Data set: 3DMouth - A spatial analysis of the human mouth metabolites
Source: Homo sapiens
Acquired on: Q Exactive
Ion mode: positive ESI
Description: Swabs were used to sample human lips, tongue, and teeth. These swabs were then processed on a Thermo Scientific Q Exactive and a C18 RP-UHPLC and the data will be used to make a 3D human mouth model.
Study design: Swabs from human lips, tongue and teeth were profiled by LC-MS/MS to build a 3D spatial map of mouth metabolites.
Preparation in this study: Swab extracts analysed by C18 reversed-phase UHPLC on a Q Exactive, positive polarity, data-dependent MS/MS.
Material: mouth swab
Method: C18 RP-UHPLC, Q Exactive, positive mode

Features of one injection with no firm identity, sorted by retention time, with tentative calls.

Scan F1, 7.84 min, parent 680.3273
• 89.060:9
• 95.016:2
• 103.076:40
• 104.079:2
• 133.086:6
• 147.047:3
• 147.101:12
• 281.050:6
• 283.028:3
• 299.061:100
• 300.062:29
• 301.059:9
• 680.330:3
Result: Reads as siloxane background ion.

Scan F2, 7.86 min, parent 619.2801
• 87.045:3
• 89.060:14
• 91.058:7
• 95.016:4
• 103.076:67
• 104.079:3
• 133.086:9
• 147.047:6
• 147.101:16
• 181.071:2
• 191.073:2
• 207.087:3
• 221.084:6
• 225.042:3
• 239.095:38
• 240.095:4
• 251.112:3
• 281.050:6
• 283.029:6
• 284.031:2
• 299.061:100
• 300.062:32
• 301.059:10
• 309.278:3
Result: Small ions: 103.076 C5H11O2+, 89.060 C4H9O2+.

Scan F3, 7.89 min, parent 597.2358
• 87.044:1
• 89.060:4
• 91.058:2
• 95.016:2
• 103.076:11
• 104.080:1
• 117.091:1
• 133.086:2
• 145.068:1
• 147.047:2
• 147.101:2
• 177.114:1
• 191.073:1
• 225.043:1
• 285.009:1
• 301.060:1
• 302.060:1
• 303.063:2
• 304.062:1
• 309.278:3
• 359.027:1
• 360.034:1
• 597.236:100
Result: Small ions: 117.091 C6H13O2+, 103.076 C5H11O2+, 89.060 C4H9O2+, 87.044 C4H7O2+. Commonly read as 89.060 (polyethylene glycol unit), though other structures fit.
